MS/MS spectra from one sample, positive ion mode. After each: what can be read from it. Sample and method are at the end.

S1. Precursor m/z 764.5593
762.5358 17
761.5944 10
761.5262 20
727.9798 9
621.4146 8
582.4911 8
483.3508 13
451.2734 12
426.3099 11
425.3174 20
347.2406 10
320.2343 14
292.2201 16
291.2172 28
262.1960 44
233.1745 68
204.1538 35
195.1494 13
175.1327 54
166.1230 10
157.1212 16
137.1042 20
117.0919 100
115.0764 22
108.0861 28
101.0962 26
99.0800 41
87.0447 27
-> Tentative composition C44H79NO7P+. A better scan would help confirm this. Observed at 8.6 min.

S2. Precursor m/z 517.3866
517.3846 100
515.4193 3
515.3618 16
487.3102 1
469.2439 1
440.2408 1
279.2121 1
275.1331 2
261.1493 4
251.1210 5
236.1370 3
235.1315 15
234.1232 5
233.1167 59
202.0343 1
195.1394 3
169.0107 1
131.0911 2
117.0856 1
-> C30H54NaO5+; most likely C30H54O5 as [M+Na]+. No structure assigned. A better scan would help confirm this. Observed at 8.7 min.
Annotated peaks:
517.3846 C30H54NaO5+ (precursor)
261.1493 C16H21O3+
233.1167 C14H17O3+

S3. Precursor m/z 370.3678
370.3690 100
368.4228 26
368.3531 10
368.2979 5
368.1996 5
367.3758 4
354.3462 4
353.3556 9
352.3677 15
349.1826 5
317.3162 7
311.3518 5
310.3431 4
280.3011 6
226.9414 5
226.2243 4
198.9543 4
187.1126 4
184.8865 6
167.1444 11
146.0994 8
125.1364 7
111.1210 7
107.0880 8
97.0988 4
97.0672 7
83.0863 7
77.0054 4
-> Tentative composition C23H48NO2+. Observed at 8.6 min.

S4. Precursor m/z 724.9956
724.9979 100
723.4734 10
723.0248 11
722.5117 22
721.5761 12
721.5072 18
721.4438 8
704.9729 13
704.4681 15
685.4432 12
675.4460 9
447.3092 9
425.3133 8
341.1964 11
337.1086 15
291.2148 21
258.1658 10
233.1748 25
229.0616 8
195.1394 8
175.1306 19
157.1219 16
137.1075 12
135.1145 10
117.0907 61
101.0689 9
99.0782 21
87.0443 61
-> Small ions: 137.1075 C8H13N2+, 87.0443 C4H7O2+. Formula: undetermined. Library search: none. Observed at 8.6 min.

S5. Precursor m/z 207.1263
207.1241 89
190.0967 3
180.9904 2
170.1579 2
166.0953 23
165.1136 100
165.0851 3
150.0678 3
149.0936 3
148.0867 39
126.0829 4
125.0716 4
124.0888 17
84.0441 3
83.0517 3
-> C10H15N4O+; most likely C10H14N4O as [M+H]+. No structure assigned. Observed at 8.7 min.
Annotated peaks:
207.1241 C10H15N4O+ (precursor)
165.1136 C8H13N4+
148.0867 C8H10N3+
125.0716 C6H9N2O+

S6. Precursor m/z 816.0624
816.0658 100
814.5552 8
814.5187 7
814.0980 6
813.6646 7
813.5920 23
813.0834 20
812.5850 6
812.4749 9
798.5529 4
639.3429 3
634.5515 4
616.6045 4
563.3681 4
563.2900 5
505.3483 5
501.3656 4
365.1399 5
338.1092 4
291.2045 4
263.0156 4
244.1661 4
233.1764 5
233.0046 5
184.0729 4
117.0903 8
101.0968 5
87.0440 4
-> Small ions: 101.0968 C6H13O+, 87.0440 C4H7O2+. Formula: undetermined. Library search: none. Observed at 8.7 min.

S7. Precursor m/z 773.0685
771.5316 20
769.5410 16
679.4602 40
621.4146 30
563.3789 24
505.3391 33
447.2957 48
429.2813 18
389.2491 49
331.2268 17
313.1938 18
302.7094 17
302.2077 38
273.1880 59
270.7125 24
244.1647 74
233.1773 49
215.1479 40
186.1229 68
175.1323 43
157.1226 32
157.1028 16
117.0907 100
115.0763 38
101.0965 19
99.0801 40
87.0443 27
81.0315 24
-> Small ions: 157.1226 C9H17O2+, 101.0965 C6H13O+, 87.0443 C4H7O2+. Formula: undetermined. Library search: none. Observed at 8.6 min.

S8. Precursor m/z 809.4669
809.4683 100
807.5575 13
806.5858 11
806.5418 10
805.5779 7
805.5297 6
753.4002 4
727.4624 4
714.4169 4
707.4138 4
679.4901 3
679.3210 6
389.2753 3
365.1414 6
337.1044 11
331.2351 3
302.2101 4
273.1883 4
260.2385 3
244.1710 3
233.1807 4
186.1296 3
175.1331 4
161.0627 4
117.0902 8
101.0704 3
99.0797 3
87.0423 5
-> Tentative composition C43H69O14+. A better scan would help confirm this. Observed at 8.7 min.

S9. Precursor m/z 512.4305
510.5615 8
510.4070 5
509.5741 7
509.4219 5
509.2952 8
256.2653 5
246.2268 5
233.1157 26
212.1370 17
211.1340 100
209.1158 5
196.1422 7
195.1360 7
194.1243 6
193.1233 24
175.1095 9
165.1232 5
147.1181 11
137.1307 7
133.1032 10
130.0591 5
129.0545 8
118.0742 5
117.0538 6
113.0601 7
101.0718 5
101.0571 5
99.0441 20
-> Tentative composition C30H58NO5+. Another ion of the same compound would help confirm this. Observed at 8.8 min.
Annotated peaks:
233.1157 C14H17O3+
211.1340 C15H17N+•
209.1158 C12H17O3+
129.0545 C6H9O3+
117.0538 C5H9O3+
113.0601 C6H9O2+
99.0441 C5H7O2+

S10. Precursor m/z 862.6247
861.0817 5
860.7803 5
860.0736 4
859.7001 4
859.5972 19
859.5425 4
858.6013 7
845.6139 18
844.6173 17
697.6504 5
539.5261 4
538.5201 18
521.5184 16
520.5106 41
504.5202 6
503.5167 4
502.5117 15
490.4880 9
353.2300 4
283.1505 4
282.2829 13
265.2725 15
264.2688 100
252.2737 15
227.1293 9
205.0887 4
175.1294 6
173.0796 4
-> Probably Hex2Cer 34:1;O2, C46H87NO13, as [M+H]+. Observed at 8.7 min.
Annotated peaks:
844.6173 C46H86NO12+
538.5201 C34H68NO3+
520.5106 C34H66NO2+
353.2300 C20H33O5+
264.2688 C18H34N+
173.0796 C8H13O4+

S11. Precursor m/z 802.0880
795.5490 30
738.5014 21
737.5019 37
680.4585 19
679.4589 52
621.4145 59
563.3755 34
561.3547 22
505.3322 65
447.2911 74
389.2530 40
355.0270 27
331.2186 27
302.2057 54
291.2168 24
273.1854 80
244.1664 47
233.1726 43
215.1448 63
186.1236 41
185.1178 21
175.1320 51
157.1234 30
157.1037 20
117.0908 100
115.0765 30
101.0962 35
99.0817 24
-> Small ions: 101.0962 C6H13O+. Formula: undetermined. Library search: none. Observed at 8.7 min.

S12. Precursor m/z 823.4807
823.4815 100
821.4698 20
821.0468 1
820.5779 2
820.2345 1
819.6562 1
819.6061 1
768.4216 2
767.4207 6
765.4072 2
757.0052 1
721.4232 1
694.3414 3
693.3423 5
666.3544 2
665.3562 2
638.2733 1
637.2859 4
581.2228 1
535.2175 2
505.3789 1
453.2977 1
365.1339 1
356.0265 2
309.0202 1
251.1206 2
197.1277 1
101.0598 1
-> Ion formula C42H72NaO14+; adduct and structure open. A better scan would help confirm this. Observed at 8.7 min.

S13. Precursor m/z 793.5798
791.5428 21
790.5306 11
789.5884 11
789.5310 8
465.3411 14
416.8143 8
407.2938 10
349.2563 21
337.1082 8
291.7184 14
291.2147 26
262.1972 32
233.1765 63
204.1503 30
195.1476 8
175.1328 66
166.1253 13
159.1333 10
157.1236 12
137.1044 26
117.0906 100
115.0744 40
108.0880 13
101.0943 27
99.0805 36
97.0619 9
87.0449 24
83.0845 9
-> Small ions: 99.0805 C6H11O+, 87.0449 C4H7O2+, 83.0845 C6H11+. Formula: undetermined. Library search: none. Observed at 8.7 min.

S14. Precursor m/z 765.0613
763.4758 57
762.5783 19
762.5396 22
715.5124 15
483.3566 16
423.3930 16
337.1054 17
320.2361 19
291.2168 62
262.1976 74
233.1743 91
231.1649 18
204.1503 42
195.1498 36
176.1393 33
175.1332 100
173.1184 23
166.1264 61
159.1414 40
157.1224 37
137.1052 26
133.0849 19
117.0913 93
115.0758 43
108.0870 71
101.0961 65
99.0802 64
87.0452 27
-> Small ions: 157.1224 C9H17O2+, 117.0913 C6H13O2+, 115.0758 C6H11O2+, 101.0961 C6H13O+. Formula: undetermined. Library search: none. Observed at 8.6 min.

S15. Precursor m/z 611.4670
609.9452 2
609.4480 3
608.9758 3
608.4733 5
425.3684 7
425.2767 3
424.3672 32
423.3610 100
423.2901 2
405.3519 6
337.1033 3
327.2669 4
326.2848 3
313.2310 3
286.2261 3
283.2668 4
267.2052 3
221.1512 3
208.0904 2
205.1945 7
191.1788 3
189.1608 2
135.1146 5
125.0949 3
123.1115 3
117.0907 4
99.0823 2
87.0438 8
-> Tentative composition C39H63O5+. Observed at 8.7 min.
Annotated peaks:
423.3610 C30H47O+
405.3519 C30H45+
205.1945 C15H25+
117.0907 C6H13O2+
87.0438 C4H7O2+

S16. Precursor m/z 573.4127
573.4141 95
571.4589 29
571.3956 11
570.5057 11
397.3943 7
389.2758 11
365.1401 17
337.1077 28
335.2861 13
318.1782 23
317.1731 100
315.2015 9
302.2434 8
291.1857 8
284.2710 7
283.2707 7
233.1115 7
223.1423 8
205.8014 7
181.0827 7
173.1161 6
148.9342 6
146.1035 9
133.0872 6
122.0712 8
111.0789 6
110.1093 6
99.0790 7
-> Tentative composition C33H58NaO6+. A better scan would help confirm this. Observed at 8.7 min.

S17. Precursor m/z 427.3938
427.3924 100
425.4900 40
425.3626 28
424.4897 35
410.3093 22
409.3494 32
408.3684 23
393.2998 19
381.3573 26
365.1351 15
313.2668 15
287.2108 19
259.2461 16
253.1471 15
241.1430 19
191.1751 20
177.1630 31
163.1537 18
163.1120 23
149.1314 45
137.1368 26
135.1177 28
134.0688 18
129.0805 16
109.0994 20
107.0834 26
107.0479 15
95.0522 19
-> Ion formula C30H51O+; adduct and structure open. Observed at 8.6 min.

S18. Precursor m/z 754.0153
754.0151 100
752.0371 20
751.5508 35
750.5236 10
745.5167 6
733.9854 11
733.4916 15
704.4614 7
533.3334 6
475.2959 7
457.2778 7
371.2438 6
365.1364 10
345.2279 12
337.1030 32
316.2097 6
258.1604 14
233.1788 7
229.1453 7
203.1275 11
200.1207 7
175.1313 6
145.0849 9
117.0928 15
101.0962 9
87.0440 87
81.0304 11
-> Small ions: 101.0962 C6H13O+, 87.0440 C4H7O2+. Formula: undetermined. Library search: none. Observed at 8.7 min.

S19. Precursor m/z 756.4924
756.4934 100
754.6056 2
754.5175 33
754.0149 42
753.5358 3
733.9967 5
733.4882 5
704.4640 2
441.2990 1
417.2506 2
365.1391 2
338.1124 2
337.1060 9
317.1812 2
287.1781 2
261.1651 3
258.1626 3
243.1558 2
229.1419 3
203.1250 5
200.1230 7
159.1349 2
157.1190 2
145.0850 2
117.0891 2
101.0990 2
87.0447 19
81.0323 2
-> Tentative composition C40H70NO12+. A better scan would help confirm this. Observed at 8.7 min.

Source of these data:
Sample origin: Homo sapiens
Acquired on: maXis
Study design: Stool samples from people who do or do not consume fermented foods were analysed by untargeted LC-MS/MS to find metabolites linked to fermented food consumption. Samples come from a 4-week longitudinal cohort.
This injection: material: feces
Dataset: Danone fermentation study
